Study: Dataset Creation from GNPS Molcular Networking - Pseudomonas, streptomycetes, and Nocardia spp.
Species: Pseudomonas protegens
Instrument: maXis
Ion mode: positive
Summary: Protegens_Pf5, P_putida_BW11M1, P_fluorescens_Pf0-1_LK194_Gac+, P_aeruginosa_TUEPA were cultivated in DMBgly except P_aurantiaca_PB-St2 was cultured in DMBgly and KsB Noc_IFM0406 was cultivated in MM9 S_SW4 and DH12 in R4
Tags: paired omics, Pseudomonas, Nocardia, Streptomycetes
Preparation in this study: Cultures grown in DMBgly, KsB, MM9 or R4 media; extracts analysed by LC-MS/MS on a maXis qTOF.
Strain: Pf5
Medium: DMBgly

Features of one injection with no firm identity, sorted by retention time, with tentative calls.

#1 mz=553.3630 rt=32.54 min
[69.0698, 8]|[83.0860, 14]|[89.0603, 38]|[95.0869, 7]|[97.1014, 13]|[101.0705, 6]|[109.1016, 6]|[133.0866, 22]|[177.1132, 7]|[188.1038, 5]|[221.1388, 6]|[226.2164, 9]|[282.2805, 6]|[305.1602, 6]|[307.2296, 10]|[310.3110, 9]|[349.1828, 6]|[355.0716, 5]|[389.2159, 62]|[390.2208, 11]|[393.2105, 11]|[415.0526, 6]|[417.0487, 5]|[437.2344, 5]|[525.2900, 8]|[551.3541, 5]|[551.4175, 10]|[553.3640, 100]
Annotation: Small ions: 133.0866 C6H13O3+, 109.1016 C8H13+, 101.0705 C4H9N2O+, 97.1014 C7H13+, 89.0603 C4H9O2+, 83.0860 C6H11+, 69.0698 C5H9+. Formula: undetermined. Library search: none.

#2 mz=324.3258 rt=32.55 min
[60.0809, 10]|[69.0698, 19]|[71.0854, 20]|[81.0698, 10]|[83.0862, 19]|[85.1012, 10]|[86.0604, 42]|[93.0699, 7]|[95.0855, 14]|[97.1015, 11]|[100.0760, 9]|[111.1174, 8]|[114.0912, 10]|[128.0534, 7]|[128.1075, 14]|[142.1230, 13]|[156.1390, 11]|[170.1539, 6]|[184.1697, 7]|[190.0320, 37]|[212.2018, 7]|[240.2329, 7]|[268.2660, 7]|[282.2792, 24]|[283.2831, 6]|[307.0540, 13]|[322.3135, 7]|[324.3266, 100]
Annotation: A weak lead: FA 16:1 amide of isoamylamine, C21H41NO, [M+H]+.
Annotated peaks: 60.0809 C3H10N+; 69.0698 C5H9+; 71.0854 C5H11+; 81.0698 C6H9+; 83.0862 C6H11+; 85.1012 C6H13+; 86.0604 C4H8NO+; 93.0699 C7H9+; 95.0855 C7H11+; 97.1015 C7H13+; 100.0760 C5H10NO+; 111.1174 C8H15+; 114.0912 C6H12NO+; 128.1075 C7H14NO+; 142.1230 C8H16NO+; 156.1390 C9H18NO+; 170.1539 C10H20NO+; 184.1697 C11H22NO+; 212.2018 C13H26NO+; 240.2329 C15H30NO+ (C6H12 lost); 282.2792 C18H36NO+ (C3H6 lost); 324.3266 C21H42NO+ precursor

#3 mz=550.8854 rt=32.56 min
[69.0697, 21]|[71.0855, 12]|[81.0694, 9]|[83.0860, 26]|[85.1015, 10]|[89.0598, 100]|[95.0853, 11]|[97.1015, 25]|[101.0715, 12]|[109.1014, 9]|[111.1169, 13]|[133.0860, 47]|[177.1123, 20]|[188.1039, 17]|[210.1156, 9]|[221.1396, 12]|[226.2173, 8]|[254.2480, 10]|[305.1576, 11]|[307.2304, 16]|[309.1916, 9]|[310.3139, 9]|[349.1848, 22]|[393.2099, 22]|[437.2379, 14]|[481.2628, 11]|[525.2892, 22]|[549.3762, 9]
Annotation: Small ions: 133.0860 C6H13O3+, 111.1169 C8H15+, 109.1014 C8H13+, 101.0715 C4H9N2O+, 97.1015 C7H13+, 95.0853 C7H11+, 89.0598 C4H9O2+, 85.1015 C6H13+, 83.0860 C6H11+, 81.0694 C6H9+, 71.0855 C5H11+, 69.0697 C5H9+. Formula: undetermined. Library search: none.

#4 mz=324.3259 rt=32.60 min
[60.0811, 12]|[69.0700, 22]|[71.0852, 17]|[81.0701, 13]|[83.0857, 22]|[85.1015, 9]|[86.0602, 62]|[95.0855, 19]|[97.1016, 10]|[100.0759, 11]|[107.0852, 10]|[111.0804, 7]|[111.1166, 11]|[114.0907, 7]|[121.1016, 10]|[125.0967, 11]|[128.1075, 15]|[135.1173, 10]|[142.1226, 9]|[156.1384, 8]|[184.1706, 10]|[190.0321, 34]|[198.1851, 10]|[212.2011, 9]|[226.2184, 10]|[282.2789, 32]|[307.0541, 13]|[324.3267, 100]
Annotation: A weak lead: FA 16:1 amide of isoamylamine, C21H41NO, [M+H]+.
Annotated peaks: 60.0811 C3H10N+; 69.0700 C5H9+; 71.0852 C5H11+; 81.0701 C6H9+; 83.0857 C6H11+; 85.1015 C6H13+; 86.0602 C4H8NO+; 95.0855 C7H11+; 97.1016 C7H13+; 100.0759 C5H10NO+; 107.0852 C8H11+; 111.0804 C7H11O+; 111.1166 C8H15+; 114.0907 C6H12NO+; 121.1016 C9H13+; 125.0967 C8H13O+; 128.1075 C7H14NO+; 135.1173 C10H15+; 142.1226 C8H16NO+; 156.1384 C9H18NO+; 184.1706 C11H22NO+; 198.1851 C12H24NO+; 212.2011 C13H26NO+; 282.2789 C18H36NO+ (C3H6 lost); 324.3267 C21H42NO+ precursor

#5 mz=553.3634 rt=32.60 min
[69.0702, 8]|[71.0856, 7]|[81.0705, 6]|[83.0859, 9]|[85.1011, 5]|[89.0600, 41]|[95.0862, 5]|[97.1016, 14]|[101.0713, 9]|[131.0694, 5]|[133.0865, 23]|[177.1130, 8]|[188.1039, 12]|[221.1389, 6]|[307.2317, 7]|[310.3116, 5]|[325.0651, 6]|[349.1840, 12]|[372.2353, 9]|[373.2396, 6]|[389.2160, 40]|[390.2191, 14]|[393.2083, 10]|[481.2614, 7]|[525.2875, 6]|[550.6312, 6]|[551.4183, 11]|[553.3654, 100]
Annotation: Small ions: 133.0865 C6H13O3+, 101.0713 C4H9N2O+, 97.1016 C7H13+, 95.0862 C7H11+, 89.0600 C4H9O2+, 85.1011 C6H13+, 83.0859 C6H11+, 81.0705 C6H9+, 71.0856 C5H11+, 69.0702 C5H9+. Formula: undetermined. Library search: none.

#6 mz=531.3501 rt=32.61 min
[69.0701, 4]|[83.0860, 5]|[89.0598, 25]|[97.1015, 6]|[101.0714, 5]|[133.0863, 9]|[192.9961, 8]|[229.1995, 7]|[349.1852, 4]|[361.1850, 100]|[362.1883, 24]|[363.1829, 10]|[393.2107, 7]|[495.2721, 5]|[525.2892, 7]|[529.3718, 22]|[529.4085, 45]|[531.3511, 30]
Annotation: Small ions: 133.0863 C6H13O3+, 101.0714 C4H9N2O+, 97.1015 C7H13+, 89.0598 C4H9O2+. Formula: undetermined. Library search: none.

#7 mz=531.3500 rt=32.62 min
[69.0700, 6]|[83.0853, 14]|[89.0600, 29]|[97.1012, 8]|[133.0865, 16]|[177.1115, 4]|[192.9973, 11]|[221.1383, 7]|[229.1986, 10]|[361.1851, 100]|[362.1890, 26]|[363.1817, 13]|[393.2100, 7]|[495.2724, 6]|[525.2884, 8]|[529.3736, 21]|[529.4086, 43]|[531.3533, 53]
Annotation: Small ions: 133.0865 C6H13O3+, 97.1012 C7H13+, 89.0600 C4H9O2+, 83.0853 C6H11+, 69.0700 C5H9+. Formula: undetermined. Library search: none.

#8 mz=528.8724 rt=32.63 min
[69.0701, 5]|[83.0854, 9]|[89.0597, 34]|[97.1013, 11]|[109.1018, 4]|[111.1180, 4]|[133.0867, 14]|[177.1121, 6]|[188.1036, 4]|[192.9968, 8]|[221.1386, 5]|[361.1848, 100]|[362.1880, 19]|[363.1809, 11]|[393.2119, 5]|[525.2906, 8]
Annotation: Small ions: 133.0867 C6H13O3+, 97.1013 C7H13+, 89.0597 C4H9O2+, 83.0854 C6H11+. Formula: undetermined. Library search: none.

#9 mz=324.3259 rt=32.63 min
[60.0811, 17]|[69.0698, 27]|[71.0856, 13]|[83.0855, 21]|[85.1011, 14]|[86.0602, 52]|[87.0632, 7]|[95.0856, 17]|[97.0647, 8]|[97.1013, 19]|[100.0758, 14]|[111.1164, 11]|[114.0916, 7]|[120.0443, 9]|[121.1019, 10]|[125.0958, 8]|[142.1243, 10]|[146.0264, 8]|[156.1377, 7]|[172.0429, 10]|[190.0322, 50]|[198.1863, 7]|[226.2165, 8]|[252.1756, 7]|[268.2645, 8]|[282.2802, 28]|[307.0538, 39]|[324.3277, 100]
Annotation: Best ion formula, uncertain: C21H42NO+.
Annotated peaks: 60.0811 C3H10N+; 69.0698 C5H9+; 71.0856 C5H11+; 83.0855 C6H11+; 85.1011 C6H13+; 86.0602 C4H8NO+; 95.0856 C7H11+; 97.0647 C6H9O+; 97.1013 C7H13+; 100.0758 C5H10NO+; 111.1164 C8H15+; 114.0916 C6H12NO+; 121.1019 C9H13+; 125.0958 C8H13O+; 156.1377 C9H18NO+; 198.1863 C12H24NO+; 226.2165 C14H28NO+ (C7H14 lost); 268.2645 C17H34NO+ (C4H8 lost); 282.2802 C18H36NO+ (C3H6 lost); 324.3277 C21H42NO+ precursor

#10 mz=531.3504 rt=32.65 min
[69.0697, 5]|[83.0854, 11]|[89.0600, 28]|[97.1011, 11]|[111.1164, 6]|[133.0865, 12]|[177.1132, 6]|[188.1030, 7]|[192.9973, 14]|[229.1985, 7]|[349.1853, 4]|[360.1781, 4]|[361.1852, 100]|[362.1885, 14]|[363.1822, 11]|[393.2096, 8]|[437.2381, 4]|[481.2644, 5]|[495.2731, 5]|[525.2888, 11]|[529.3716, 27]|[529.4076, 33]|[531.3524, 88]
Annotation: Small ions: 133.0865 C6H13O3+, 111.1164 C8H15+, 97.1011 C7H13+, 89.0600 C4H9O2+, 83.0854 C6H11+, 69.0697 C5H9+. Formula: undetermined. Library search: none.

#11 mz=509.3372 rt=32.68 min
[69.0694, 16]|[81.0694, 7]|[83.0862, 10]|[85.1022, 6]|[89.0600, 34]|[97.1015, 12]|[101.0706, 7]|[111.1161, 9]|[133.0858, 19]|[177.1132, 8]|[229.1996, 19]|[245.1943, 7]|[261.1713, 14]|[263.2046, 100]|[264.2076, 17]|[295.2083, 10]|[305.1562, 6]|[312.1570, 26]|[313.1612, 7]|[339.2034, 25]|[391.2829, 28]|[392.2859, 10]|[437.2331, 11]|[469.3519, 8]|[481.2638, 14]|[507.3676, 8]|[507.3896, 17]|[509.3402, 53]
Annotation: Small ions: 133.0858 C6H13O3+, 101.0706 C4H9N2O+, 97.1015 C7H13+, 89.0600 C4H9O2+, 83.0862 C6H11+, 81.0694 C6H9+, 69.0694 C5H9+. Formula: undetermined. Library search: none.

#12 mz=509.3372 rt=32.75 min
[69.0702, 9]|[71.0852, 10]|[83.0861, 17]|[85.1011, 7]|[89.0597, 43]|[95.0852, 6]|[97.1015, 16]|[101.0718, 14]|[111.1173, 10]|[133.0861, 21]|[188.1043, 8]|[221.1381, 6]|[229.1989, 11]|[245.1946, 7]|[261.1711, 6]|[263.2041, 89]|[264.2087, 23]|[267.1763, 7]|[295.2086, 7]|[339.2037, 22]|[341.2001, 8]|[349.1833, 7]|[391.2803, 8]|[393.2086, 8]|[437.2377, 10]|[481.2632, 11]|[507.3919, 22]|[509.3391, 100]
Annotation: Small ions: 133.0861 C6H13O3+, 111.1173 C8H15+, 97.1015 C7H13+, 95.0852 C7H11+, 89.0597 C4H9O2+, 85.1011 C6H13+, 83.0861 C6H11+, 71.0852 C5H11+, 69.0702 C5H9+. Formula: undetermined. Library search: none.

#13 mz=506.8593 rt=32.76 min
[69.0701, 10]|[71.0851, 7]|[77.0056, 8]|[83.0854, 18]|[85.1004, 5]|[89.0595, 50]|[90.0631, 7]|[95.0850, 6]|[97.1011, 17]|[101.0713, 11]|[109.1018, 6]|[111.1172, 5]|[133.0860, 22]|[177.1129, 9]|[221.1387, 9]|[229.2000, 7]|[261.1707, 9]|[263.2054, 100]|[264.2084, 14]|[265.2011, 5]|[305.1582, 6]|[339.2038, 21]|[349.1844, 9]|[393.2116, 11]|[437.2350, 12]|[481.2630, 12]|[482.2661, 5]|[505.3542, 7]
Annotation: Small ions: 133.0860 C6H13O3+, 111.1172 C8H15+, 109.1018 C8H13+, 101.0713 C4H9N2O+, 97.1011 C7H13+, 95.0850 C7H11+, 89.0595 C4H9O2+, 83.0854 C6H11+, 71.0851 C5H11+, 69.0701 C5H9+. Formula: undetermined. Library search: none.

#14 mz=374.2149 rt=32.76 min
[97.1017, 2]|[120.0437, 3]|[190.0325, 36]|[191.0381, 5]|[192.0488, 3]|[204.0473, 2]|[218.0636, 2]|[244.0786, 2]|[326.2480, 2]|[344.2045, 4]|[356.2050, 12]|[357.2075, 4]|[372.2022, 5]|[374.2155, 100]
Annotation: Mass differences fit H2O to 356.2050. Formula candidates: C16H33NNaO7+, score 0.21; C22H32NO2S+, score 0.13. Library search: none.

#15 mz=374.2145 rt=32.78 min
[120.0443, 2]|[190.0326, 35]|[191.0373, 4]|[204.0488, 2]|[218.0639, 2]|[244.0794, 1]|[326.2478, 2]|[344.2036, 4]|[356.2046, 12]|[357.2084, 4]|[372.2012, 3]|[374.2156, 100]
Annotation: Mass differences fit H2O to 356.2046. Formula candidates: C22H32NO2S+, score 0.89. Top candidate: [M+H]+ of C22H31NO2S. Assuming C22H32NO2S+: peaks explained: 356.2046 C22H30NOS+, 344.2036 C21H30NOS+, 326.2478 C22H32NO+, 244.0794 C14H14NOS+, 218.0639 C12H12NOS+, 204.0488 C11H10NOS+, 190.0326 C10H8NOS+, 120.0443 C7H6NO+. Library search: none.

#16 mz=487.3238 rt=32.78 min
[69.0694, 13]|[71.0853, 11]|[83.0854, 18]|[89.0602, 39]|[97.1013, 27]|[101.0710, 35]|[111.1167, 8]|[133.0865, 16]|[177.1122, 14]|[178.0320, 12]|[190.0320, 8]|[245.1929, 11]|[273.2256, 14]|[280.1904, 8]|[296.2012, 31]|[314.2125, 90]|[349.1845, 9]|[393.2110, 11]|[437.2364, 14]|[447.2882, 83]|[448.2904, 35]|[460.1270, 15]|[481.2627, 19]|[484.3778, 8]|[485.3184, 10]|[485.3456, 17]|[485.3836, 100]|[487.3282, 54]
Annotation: Small ions: 133.0865 C6H13O3+, 111.1167 C8H15+, 101.0710 C4H9N2O+, 97.1013 C7H13+, 89.0602 C4H9O2+, 83.0854 C6H11+, 71.0853 C5H11+, 69.0694 C5H9+. Formula: undetermined. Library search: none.

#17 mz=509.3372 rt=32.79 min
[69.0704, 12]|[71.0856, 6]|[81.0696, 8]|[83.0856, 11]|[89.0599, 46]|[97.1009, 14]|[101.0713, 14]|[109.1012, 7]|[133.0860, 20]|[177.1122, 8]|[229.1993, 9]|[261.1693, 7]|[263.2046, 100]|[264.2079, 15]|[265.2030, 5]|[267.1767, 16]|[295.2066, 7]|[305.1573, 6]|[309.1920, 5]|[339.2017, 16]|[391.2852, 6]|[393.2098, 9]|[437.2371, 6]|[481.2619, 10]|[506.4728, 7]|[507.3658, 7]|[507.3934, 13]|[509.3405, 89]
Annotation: Small ions: 133.0860 C6H13O3+, 109.1012 C8H13+, 101.0713 C4H9N2O+, 97.1009 C7H13+, 89.0599 C4H9O2+, 83.0856 C6H11+, 81.0696 C6H9+, 71.0856 C5H11+, 69.0704 C5H9+. Formula: undetermined. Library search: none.

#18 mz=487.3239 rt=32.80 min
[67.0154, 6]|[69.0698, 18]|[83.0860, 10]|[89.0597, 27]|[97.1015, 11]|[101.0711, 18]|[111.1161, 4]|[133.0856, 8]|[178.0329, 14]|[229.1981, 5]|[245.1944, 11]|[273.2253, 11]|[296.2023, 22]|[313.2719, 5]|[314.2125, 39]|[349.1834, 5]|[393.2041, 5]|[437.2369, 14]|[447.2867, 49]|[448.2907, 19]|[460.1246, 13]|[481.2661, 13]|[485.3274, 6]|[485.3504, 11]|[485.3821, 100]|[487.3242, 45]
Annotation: Small ions: 101.0711 C4H9N2O+, 97.1015 C7H13+, 89.0597 C4H9O2+, 83.0860 C6H11+, 69.0698 C5H9+. Formula: undetermined. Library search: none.

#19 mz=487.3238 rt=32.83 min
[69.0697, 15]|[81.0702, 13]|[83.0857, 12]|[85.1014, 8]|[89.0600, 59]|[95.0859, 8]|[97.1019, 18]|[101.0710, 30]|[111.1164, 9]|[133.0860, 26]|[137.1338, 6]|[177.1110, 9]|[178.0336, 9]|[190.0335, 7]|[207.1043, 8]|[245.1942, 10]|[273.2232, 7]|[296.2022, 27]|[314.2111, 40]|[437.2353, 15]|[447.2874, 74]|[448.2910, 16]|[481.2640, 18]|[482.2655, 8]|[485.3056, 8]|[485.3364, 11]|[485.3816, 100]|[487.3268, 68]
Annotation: Small ions: 133.0860 C6H13O3+, 111.1164 C8H15+, 101.0710 C4H9N2O+, 97.1019 C7H13+, 95.0859 C7H11+, 89.0600 C4H9O2+, 85.1014 C6H13+, 83.0857 C6H11+, 81.0702 C6H9+, 69.0697 C5H9+. Formula: undetermined. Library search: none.
